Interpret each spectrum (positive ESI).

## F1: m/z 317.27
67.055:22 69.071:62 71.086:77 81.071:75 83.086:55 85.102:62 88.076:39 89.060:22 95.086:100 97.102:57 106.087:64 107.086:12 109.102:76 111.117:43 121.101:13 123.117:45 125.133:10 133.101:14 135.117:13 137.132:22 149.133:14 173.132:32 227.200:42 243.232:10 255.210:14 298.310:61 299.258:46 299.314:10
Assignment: By mass alone: 125.133 C9H17+, 111.117 C8H15+, 109.102 C8H13+, 107.086 C8H11+, 106.087 C4H12NO2+, 97.102 C7H13+, 95.086 C7H11+, 89.060 C4H9O2+, 88.076 C4H10NO+, 85.102 C6H13+, 83.086 C6H11+, 81.071 C6H9+, 71.086 C5H11+, 69.071 C5H9+, 67.055 C5H7+. Possible markers: 89.060 (polyethylene glycol unit). RT 30.7 min.

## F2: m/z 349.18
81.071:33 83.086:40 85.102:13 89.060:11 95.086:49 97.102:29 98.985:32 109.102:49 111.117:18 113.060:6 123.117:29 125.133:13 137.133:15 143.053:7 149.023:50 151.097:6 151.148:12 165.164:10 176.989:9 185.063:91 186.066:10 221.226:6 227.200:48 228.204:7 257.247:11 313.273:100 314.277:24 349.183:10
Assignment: By mass alone: 137.133 C10H17+, 125.133 C9H17+, 123.117 C9H15+, 113.060 C6H9O2+, 111.117 C8H15+, 109.102 C8H13+, 97.102 C7H13+, 95.086 C7H11+, 89.060 C4H9O2+, 85.102 C6H13+, 83.086 C6H11+, 81.071 C6H9+. RT 30.7 min.

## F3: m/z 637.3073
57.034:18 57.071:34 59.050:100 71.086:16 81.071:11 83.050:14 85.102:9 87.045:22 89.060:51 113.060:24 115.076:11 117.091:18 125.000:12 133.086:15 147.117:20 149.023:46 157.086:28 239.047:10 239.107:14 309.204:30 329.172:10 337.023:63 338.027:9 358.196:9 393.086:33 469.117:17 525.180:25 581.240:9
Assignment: By mass alone: 147.117 C11H15+, 117.091 C6H13O2+, 115.076 C6H11O2+, 113.060 C6H9O2+, 89.060 C4H9O2+, 87.045 C4H7O2+, 85.102 C6H13+, 83.050 C5H7O+, 81.071 C6H9+, 71.086 C5H11+, 59.050 C3H7O+. Possible markers: 89.060 (polyethylene glycol unit). RT 30.7 min.

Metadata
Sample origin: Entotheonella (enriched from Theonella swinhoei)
MS platform: Q Exactive
Study: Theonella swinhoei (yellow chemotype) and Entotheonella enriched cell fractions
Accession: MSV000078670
